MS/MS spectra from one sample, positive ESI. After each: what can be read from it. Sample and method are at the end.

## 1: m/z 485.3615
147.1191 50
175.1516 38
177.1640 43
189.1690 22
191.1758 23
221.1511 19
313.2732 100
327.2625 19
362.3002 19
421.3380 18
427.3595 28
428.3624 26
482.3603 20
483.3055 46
Best ion formula, uncertain: C31H49O4+. Much of the strong signal is not assigned to this ion. RT = 7.5 min

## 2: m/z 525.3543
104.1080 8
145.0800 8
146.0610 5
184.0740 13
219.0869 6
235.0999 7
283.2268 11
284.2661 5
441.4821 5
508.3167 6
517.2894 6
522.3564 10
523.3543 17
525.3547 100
By mass alone: 104.1080 C5H14NO+. Possible markers: 104.1080 (choline). RT = 7.5 min

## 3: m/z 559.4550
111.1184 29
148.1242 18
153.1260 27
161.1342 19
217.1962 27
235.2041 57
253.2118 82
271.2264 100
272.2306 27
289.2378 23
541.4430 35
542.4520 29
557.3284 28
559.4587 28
Best ion formula, uncertain: C32H63O7+. Much of the strong signal is not assigned to this ion. RT = 7.6 min

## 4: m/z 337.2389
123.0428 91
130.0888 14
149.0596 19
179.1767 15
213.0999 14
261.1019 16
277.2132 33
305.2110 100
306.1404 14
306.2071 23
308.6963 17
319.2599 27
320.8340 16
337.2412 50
Mass differences fit CH4O to 305.2110. RT = 7.6 min

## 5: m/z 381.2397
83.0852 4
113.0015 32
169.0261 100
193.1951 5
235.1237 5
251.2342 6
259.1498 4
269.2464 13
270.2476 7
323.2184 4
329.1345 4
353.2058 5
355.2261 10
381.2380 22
Likely formula C18H37O6P ([M+H]+, ion C18H38O6P+). RT = 7.6 min.
Peak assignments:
381.2380 C18H38O6P+ precursor
355.2261 C16H36O6P+ (C2H2 lost)
269.2464 C17H33O2+ (CH5O4P lost)
193.1951 C14H25+ (C4H13O6P lost)
169.0261 C4H10O5P+
83.0852 C6H11+
Possible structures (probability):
C=CCOCC(COCCCCCCCCCCC)OCP(=O)(O)O as [M+H]+, p=0.20
Tri(butoxyethyl)phosphate, CCCCOCCOP(=O)(OCCOCCCC)OCCOCCCC as [M+H-H2O]+, p=0.06
3-[hydroxy(methoxy)phosphoryl]oxypropyl tetradecanoate, CCCCCCCCCCCCCC(=O)OCCCOP(=O)(O)OC as [M+H]+, p=0.04
not listed, p=0.70

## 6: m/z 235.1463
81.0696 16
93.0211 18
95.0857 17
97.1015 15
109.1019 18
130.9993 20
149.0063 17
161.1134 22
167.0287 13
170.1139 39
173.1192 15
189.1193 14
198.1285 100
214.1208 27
By mass alone: 109.1019 C8H13+, 97.1015 C7H13+, 95.0857 C7H11+. RT = 7.7 min

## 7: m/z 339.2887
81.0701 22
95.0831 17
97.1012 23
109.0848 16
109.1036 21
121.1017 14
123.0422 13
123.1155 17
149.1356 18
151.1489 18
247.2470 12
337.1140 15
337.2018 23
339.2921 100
The ion is C21H39O3+. RT = 7.7 min

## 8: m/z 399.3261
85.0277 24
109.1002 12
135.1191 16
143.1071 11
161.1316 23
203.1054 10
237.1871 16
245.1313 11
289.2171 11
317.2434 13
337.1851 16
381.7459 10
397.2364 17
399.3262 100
Best ion formula, uncertain: C27H43O2+. RT = 7.7 min

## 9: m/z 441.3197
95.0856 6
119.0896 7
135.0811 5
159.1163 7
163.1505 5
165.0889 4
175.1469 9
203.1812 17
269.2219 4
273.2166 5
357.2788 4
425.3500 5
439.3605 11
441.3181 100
By mass alone: 95.0856 C7H11+. RT = 7.8 min

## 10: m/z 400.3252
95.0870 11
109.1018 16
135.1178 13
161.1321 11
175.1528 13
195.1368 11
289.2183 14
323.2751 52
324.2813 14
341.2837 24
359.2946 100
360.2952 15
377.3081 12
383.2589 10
By mass alone: 135.1178 C10H15+, 109.1018 C8H13+, 95.0870 C7H11+. RT = 7.8 min

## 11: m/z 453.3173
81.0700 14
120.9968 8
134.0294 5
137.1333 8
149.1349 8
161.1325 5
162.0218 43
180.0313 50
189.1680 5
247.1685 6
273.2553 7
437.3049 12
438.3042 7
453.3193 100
Mass differences fit C6H12O6 to 273.2553. By mass alone: 161.1325 C12H17+, 137.1333 C10H17+, 81.0700 C6H9+. RT = 7.8 min

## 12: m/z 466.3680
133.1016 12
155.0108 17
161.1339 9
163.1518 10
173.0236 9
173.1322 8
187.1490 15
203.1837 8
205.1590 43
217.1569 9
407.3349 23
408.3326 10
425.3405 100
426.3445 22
Best ion formula, uncertain: C31H48NO2+. Another ion of the same compound would help confirm this. RT = 7.8 min.
Peak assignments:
425.3405 C29H45O2+ (C2H3N lost)
205.1590 C14H21O+
187.1490 C14H19+
173.1322 C13H17+
161.1339 C12H17+
133.1016 C10H13+

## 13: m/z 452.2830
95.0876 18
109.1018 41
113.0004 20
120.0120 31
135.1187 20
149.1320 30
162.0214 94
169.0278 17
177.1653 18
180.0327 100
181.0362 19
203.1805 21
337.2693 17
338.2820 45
Best ion formula, uncertain: C25H42NO4S+. RT = 7.9 min.
Peak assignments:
203.1805 C15H23+
180.0327 C5H10NO4S+
177.1653 C13H21+
162.0214 C5H8NO3S+
149.1320 C11H17+
120.0120 C3H6NO2S+
109.1018 C8H13+
Possible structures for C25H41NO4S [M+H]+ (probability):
CC(=O)NC(CS(=O)CC=C(C)CCC=C(C)CCC=C(C)CCC=C(C)C)C(=O)O, p=0.19
not listed, p=0.81

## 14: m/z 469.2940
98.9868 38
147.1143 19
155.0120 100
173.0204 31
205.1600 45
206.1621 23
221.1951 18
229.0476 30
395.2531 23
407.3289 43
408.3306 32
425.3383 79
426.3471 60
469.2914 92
The ion is C22H46O8P+. This scan alone may not settle the call. RT = 7.9 min

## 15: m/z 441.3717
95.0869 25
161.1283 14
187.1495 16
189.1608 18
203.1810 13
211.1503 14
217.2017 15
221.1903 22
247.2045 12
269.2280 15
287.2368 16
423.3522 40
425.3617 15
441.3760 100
Best ion formula, uncertain: C30H49O2+. RT = 7.9 min

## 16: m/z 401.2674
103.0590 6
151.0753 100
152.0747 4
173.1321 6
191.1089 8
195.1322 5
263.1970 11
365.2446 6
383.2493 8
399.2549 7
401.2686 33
Best ion formula, uncertain: C25H37O4+. RT = 8.0 min.
Peak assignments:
401.2686 C25H37O4+ precursor
173.1321 C13H17+
151.0753 C9H11O2+
Possible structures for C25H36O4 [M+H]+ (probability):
11'-carboxy-gamma-tocotrienol, CC(=CCCC1(C)CCc2cc(O)c(C)c(C)c2O1)CCC=C(C)CCC(=O)O, p=0.20
CCOC(=O)C(=CCCC(C)=CCc1cc(OC)ccc1OC)CCC=C(C)C, p=0.12
not listed, p=0.68

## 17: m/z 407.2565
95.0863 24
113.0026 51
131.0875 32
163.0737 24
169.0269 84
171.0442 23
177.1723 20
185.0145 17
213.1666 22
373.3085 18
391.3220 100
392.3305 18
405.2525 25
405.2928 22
Best ion formula, uncertain: C25H36NaO3+. Another ion of the same compound would help confirm this. Much of the strong signal is not assigned to this ion. RT = 8.0 min

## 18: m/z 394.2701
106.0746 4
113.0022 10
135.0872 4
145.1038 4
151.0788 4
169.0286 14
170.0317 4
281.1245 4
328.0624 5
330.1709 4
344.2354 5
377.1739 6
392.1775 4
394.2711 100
The ion is C24H37NNaO2+. Another ion of the same compound would help confirm this. RT = 8.2 min

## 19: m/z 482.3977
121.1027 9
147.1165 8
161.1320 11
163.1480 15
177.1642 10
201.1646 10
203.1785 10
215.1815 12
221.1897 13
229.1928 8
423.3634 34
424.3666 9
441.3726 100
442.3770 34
Best ion formula, uncertain: C32H52NO2+. Another ion of the same compound would help confirm this. RT = 8.3 min.
Peak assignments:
441.3726 C30H49O2+ (C2H3N lost)
423.3634 C30H47O+ (C2H5NO lost)
221.1897 C15H25O+
215.1815 C16H23+
203.1785 C15H23+
201.1646 C15H21+
177.1642 C13H21+
163.1480 C12H19+
161.1320 C12H17+
147.1165 C11H15+
121.1027 C9H13+

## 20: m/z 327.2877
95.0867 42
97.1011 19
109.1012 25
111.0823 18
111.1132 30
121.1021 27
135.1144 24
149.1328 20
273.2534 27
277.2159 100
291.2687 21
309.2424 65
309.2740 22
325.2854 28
Mass differences fit 2 H2O to 291.2687. By mass alone: 121.1021 C9H13+, 109.1012 C8H13+, 97.1011 C7H13+, 95.0867 C7H11+. RT = 8.4 min

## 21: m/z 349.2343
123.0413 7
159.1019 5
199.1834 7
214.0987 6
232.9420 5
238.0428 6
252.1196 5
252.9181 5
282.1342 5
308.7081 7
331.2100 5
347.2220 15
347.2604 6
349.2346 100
The ion is C19H34NaO4+. Another ion of the same compound would help confirm this. RT = 8.4 min

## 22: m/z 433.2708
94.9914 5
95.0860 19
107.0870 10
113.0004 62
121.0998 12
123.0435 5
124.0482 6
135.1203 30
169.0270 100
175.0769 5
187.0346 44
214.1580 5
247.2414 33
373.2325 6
Best ion formula, uncertain: C22H42O6P+. RT = 8.4 min.
Peak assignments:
247.2414 C18H31+ (C4H11O6P lost)
175.0769 C11H11O2+
169.0270 C4H10O5P+
123.0435 C7H7O2+
113.0004 CH6O4P+
107.0870 C8H11+
95.0860 C7H11+
Possible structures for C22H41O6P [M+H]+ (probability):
CCCCCC=CCC=CCCCCCCC=COCC(O)COP(=O)(O)OC (in silico), p=0.14
CCCCCCCCC=CCCCCCCCC(=O)OCC1COP(=O)(OC)O1, p=0.04
not listed, p=0.82

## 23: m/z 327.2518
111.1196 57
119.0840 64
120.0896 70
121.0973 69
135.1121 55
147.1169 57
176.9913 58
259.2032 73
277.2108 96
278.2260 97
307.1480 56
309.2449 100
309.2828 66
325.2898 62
Best ion formula, uncertain: C19H35O4+. RT = 8.5 min

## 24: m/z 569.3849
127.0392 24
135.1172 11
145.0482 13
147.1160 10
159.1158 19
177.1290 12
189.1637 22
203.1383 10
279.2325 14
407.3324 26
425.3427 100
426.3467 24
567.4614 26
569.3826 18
Best ion formula, uncertain: C35H53O6+. RT = 8.5 min.
Peak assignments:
569.3826 C35H53O6+ precursor
425.3427 C29H45O2+ (C6H8O4 lost)
407.3324 C29H43O+ (C6H10O5 lost)
279.2325 C18H31O2+
189.1637 C14H21+
177.1290 C12H17O+
159.1158 C12H15+
147.1160 C11H15+
135.1172 C10H15+
127.0392 C6H7O3+

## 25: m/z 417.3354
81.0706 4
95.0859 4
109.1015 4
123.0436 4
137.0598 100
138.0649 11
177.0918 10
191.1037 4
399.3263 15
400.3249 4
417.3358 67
Likely formula C27H44O3 ([M+H]+, ion C27H45O3+). RT = 8.6 min.
Peak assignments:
417.3358 C27H45O3+ precursor
399.3263 C27H43O2+ (H2O lost)
177.0918 C11H13O2+
137.0598 C8H9O2+
123.0436 C7H7O2+
109.1015 C8H13+
95.0859 C7H11+
81.0706 C6H9+

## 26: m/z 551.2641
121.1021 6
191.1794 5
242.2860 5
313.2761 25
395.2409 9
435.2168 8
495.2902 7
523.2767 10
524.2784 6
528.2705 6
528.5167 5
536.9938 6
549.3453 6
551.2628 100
By mass alone: 121.1021 C9H13+. RT = 8.6 min

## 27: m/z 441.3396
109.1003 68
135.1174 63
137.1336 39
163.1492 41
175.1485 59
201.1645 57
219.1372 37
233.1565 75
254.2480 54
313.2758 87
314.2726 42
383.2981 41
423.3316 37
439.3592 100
Mass differences fit H2O to 423.3316. By mass alone: 163.1492 C12H19+, 137.1336 C10H17+, 135.1174 C10H15+. RT = 8.6 min

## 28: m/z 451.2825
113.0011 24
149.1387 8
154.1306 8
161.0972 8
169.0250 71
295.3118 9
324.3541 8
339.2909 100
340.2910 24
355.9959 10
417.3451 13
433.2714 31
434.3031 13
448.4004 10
Likely formula C22H43O7P ([M+H]+, ion C22H44O7P+). RT = 8.6 min.
Peak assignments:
433.2714 C22H42O6P+ (H2O lost)
339.2909 C21H39O3+ (CH5O4P lost)
169.0250 C4H10O5P+
161.0972 C11H13O+
113.0011 CH6O4P+
Possible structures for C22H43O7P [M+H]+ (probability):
CCCCCCCCC=CCCCCCCCC(=O)OCC(O)COP(=O)(O)OC, p=0.30
CCCCCCCCC=CCCCCCCCC(=O)OC(CO)COP(=O)(O)OC, p=0.25
CCCCCCCCC=CCCCCCCCC(=O)OCC(O)COCP(=O)(O)O, p=0.04
not listed, p=0.41

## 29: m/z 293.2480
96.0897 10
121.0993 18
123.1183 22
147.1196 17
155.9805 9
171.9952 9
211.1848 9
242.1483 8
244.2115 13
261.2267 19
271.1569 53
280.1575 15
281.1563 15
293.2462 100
Best ion formula, uncertain: C19H33O2+. Much of the strong signal is not assigned to this ion. RT = 8.6 min

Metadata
Species: Mus musculus
Instrument: Bruker impact HD (Q-TOF)
Preparation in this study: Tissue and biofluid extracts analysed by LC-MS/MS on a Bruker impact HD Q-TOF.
Time: embryonic day 17.5
Treatment: poly(I:C) (maternal immune stimulation)
Study: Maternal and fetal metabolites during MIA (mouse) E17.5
Keywords: Microbiome, pregnancy, fetomaternal
